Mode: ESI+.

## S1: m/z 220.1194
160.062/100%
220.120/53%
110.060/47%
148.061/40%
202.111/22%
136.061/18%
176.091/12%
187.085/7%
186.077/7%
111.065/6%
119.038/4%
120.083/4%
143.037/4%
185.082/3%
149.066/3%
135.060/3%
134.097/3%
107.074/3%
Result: [M+H]+ of C10H13N5O; best candidate, uncertain: Zeatin, CC(=CCNc1nc[nH]c2ncnc1-2)CO. Likely class: Imidazopyrimidines. (p = 0.69). tR 16 s.
Fragment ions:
110.060 C6H8NO+
136.061 C5H6N5+ (loss of C5H8O)
160.062 C7H6N5+ (loss of C3H8O)
186.077 C9H8N5+ (loss of CH6O)
220.120 C10H14N5O+ precursor
Chance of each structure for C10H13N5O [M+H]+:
Zeatin, CC(=CCNc1nc[nH]c2ncnc1-2)CO 0.69
CC1(C)OC1CNc1ncnc2nc[nH]c12 (in silico) 0.03
not listed 0.28

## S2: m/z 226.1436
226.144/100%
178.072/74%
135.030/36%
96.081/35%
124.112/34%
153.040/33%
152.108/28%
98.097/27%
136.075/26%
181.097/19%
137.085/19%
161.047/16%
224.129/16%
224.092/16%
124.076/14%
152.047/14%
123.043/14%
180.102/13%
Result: The ion is C12H20NO3+. This scan alone may not settle the call. tR 25 s.

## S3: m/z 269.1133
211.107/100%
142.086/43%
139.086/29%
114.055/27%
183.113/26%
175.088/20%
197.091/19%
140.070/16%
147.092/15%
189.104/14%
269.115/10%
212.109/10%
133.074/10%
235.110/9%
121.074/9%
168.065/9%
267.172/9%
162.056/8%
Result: Tentative composition C12H17N2O5+. (p = 0.69). tR 26 s.
Fragment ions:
114.055 C5H8NO2+
139.086 C7H11N2O+
142.086 C7H12NO2+
147.092 C9H11N2+
162.056 C9H8NO2+
168.065 C8H10NO3+
183.113 C9H15N2O2+ (loss of C3H2O3)
197.091 C9H13N2O3+ (loss of C3H4O2)
211.107 C10H15N2O3+ (loss of C2H2O2)
269.115 C12H17N2O5+ precursor

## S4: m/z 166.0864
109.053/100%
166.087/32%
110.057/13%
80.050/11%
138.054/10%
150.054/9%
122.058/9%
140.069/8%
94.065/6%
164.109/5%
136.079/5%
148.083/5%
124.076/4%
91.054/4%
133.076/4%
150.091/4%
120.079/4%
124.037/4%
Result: Likely formula C9H11NO2 ([M+H]+, ion C9H12NO2+). This scan alone may not settle the call. (p = 0.72). tR 28 s.
Fragment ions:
80.050 C5H6N+ (loss of C4H6O2)
94.065 C6H8N+ (loss of C3H4O2)
109.053 C6H7NO+•
124.076 C7H10NO+ (loss of C2H2O)
166.087 C9H12NO2+ precursor

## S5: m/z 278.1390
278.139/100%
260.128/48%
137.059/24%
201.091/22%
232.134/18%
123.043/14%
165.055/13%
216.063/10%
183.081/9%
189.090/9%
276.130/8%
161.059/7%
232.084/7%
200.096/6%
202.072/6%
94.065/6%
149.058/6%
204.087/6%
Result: Likely formula C15H19NO4 ([M+H]+, ion C15H20NO4+). (p = 0.76). tR 29 s.
Fragment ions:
94.065 C6H8N+
123.043 C7H7O2+
137.059 C8H9O2+
161.059 C10H9O2+
165.055 C9H9O3+
183.081 C13H11O+ (loss of C2H9NO3)
201.091 C13H13O2+ (loss of C2H7NO2)
232.134 C14H18NO2+ (loss of CH2O2)
260.128 C15H18NO3+ (loss of H2O)
278.139 C15H20NO4+ precursor

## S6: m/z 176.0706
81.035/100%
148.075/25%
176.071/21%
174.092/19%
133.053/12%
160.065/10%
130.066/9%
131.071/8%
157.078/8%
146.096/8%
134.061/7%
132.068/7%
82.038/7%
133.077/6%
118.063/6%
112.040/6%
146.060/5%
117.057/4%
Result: Tentative composition C10H10NO2+. (p = 0.65). tR 32 s.
Fragment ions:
81.035 C5H5O+ (loss of C5H5NO)
112.040 C5H6NO2+ (loss of C5H4)
130.066 C9H8N+ (loss of CH2O2)
133.053 C8H7NO+•
134.061 C8H8NO+ (loss of C2H2O)
146.060 C9H8NO+ (loss of CH2O)
148.075 C9H10NO+ (loss of CO)
176.071 C10H10NO2+ precursor

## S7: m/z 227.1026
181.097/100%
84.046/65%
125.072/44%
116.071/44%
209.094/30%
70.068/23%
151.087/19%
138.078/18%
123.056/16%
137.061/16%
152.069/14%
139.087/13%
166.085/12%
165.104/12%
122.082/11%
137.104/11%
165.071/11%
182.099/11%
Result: Tentative composition C10H15N2O4+. The call may need more than this one scan. tR 32 s.

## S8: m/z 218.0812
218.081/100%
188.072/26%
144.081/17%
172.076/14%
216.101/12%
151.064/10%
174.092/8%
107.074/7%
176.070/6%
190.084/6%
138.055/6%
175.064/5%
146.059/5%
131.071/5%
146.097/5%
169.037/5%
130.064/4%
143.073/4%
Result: Likely formula C12H11NO3 ([M+H]+, ion C12H12NO3+). (p = 0.80). tR 34 s.
Fragment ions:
107.074 C7H9N+•
130.064 C9H8N+ (loss of C3H4O3)
138.055 C7H8NO2+ (loss of C5H4O)
143.073 C10H9N+•
144.081 C10H10N+ (loss of C2H2O3)
146.097 C10H12N+ (loss of C2O3)
151.064 C8H9NO2+•
172.076 C11H10NO+ (loss of CH2O2)
174.092 C11H12NO+ (loss of CO2)
176.070 C10H10NO2+ (loss of C2H2O)
188.072 C11H10NO2+ (loss of CH2O)
218.081 C12H12NO3+ precursor

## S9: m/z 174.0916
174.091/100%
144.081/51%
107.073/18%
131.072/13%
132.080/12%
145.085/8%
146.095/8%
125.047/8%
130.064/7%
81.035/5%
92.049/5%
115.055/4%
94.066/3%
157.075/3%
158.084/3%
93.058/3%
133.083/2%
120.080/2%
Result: The ion is C11H12NO+. This scan alone may not settle the call. (p = 0.90). tR 35 s.
Fragment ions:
92.049 C6H6N+ (loss of C5H6O)
94.066 C6H8N+ (loss of C5H4O)
107.073 C7H9N+•
115.055 C9H7+ (loss of C2H5NO)
120.080 C8H10N+ (loss of C3H2O)
130.064 C9H8N+ (loss of C2H4O)
131.072 C9H9N+•
144.081 C10H10N+ (loss of CH2O)
174.091 C11H12NO+ precursor

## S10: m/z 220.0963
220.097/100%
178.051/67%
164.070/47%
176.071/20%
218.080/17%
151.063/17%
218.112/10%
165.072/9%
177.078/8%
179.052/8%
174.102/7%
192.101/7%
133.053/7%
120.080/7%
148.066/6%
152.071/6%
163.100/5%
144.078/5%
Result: Tentative composition C12H14NO3+. The call may need more than this one scan. (p = 0.63). tR 54 s.
Fragment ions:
151.063 C8H9NO2+•
152.071 C8H10NO2+ (loss of C4H4O)
164.070 C9H10NO2+ (loss of C3H4O)
176.071 C10H10NO2+ (loss of C2H4O)
177.078 C10H11NO2+•
178.051 C9H8NO3+ (loss of C3H6)
220.097 C12H14NO3+ precursor

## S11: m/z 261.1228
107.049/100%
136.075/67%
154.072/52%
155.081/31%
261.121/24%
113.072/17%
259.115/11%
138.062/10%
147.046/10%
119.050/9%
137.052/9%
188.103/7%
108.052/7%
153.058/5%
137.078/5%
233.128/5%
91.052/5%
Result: Fragments with one fitting formula: 136.075 C8H10NO+, 107.049 C7H7O+. Commonly read as 136.075 (tyrosine immonium), though other structures fit. tR 79 s.

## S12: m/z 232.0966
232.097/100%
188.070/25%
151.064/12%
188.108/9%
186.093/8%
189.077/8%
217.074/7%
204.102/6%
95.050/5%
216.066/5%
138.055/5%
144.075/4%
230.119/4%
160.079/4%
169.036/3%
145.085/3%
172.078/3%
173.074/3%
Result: The ion is C13H14NO3+. This scan alone may not settle the call. (p = 0.97). tR 86 s.
Fragment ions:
95.050 C6H7O+
138.055 C7H8NO2+ (loss of C6H6O)
151.064 C8H9NO2+•
188.070 C11H10NO2+ (loss of C2H4O)
204.102 C12H14NO2+ (loss of CO)
216.066 C12H10NO3+ (loss of CH4)
217.074 C12H11NO3+•
232.097 C13H14NO3+ precursor

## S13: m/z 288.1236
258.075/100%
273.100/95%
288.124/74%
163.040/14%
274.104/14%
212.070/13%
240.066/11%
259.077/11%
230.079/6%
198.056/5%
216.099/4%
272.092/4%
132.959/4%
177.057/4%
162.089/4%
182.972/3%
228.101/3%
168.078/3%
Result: Likely formula C16H17NO4 ([M+H]+, ion C16H18NO4+). tR 90 s.

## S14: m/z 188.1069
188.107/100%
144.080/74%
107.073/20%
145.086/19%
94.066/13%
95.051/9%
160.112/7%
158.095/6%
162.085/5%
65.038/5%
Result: Tentative composition C12H14NO+. The call may need more than this one scan. (p = 0.80). tR 95 s.
Fragment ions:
65.038 C5H5+
94.066 C6H8N+ (loss of C6H6O)
107.073 C7H9N+•
144.080 C10H10N+ (loss of C2H4O)
160.112 C11H14N+ (loss of CO)
188.107 C12H14NO+ precursor

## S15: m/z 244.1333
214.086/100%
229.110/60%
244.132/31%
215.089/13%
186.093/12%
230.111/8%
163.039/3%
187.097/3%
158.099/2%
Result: Tentative formulas, best first: C15H18NO2+ (score 0.94, explains 49%). The first would be C15H17NO2 as [M+H]+. tR 96 s.

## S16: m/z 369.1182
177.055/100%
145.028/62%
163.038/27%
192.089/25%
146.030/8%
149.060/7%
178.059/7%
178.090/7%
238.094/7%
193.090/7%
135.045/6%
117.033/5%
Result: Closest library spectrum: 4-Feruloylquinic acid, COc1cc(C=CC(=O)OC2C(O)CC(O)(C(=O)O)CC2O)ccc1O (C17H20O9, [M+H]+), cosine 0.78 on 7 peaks; too weak to name it. tR 100 s.

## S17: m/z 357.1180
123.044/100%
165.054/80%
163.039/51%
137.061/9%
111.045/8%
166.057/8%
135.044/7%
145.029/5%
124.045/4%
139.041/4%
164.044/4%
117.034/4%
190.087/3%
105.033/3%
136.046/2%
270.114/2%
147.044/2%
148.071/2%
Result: [M+H]+ of C16H20O9; a weak lead is O=C(CCc1ccc(O)c(O)c1)OC1CC(O)(C(=O)O)CC(O)C1O or something close to it. Likely class: Organooxygen compounds. (p = 0.51). tR 110 s.
Fragment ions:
123.044 C7H7O2+
135.044 C8H7O2+
137.061 C8H9O2+
145.029 C9H5O2+
165.054 C9H9O3+
Chance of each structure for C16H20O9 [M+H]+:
O=C(CCc1ccc(O)c(O)c1)OC1CC(O)(C(=O)O)CC(O)C1O 0.36
O=C(CCc1ccc(O)c(O)c1)OC1C(O)CC(O)(C(=O)O)CC1O (in silico) 0.03
not listed 0.61

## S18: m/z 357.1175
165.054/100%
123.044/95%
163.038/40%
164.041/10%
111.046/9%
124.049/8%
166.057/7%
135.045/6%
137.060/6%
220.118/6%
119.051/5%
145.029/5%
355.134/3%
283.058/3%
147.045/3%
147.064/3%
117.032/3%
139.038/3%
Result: [M+H]+ of C16H20O9; a weak lead is O=C(CCc1ccc(O)c(O)c1)OC1CC(O)(C(=O)O)CC(O)C1O or something close to it. Likely class: Organooxygen compounds. (p = 0.51). tR 112 s.
Fragment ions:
123.044 C7H7O2+
135.045 C8H7O2+
137.060 C8H9O2+
145.029 C9H5O2+
165.054 C9H9O3+
Chance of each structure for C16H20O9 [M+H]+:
O=C(CCc1ccc(O)c(O)c1)OC1CC(O)(C(=O)O)CC(O)C1O 0.36
O=C(CCc1ccc(O)c(O)c1)OC1C(O)CC(O)(C(=O)O)CC1O (in silico) 0.03
not listed 0.61

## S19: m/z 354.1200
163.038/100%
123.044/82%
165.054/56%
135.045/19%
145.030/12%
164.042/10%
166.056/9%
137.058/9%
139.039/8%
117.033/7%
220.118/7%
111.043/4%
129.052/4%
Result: Fragments with one fitting formula: 139.039 C7H7O3+, 123.044 C7H7O2+, 117.033 C8H5O+. tR 113 s.

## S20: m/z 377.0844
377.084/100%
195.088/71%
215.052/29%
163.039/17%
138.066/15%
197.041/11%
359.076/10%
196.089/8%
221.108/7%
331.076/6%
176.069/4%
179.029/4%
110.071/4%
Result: The ion is C16H18NaO9+. This scan alone may not settle the call. tR 119 s.

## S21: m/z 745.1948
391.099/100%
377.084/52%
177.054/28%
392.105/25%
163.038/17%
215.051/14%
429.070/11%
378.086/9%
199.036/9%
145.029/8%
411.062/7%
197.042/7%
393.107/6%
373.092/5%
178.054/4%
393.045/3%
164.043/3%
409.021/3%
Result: Likely formula C33H38O18 ([M+Na]+, ion C33H38NaO18+). Likely class: Organooxygen compounds. (p = 0.90). tR 132 s.
Fragment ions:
145.029 C9H5O2+
177.054 C10H9O3+
197.042 C7H10NaO5+
199.036 C10H8NaO3+
373.092 C19H17O8+
377.084 C16H18NaO9+
391.099 C17H20NaO9+
411.062 C10H19O17+

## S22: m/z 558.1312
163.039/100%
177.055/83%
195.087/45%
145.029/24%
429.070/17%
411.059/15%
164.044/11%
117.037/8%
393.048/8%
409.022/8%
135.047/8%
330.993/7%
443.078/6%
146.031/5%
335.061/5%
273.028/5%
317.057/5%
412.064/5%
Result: Tentative formulas, best first: C27H23F3N3O5S+ (score 0.46, explains 100%). tR 133 s.

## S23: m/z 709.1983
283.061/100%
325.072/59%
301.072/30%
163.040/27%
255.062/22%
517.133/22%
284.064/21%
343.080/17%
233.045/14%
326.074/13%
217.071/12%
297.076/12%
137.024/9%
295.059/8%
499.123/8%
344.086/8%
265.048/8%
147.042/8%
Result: Likely formula C32H36O18 ([M+H]+, ion C32H37O18+). (p = 0.83). tR 154 s.
Fragment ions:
217.071 C9H13O6+
233.045 C12H9O5+
283.061 C16H11O5+
297.076 C17H13O5+
301.072 C16H13O6+
325.072 C18H13O6+
499.123 C25H23O11+
517.133 C25H25O12+

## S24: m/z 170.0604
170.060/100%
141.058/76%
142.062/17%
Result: Tentative composition C11H8NO+. (p = 0.76). tR 155 s.
Fragment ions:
141.058 C10H7N+•
170.060 C11H8NO+ precursor

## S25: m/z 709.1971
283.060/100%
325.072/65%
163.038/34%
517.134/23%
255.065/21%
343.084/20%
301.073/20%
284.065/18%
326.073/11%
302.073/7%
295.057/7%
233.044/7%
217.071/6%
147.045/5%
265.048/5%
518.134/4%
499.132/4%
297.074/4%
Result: Likely formula C32H36O18 ([M+H]+, ion C32H37O18+). (p = 0.83). tR 156 s.
Fragment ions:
147.045 C9H7O2+
217.071 C9H13O6+
233.044 C12H9O5+
255.065 C15H11O4+
283.060 C16H11O5+
325.072 C18H13O6+
517.134 C25H25O12+

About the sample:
Source given for the study: food metagenome
MS platform: maXis
Extract: ethanol
Material: coffee
Method: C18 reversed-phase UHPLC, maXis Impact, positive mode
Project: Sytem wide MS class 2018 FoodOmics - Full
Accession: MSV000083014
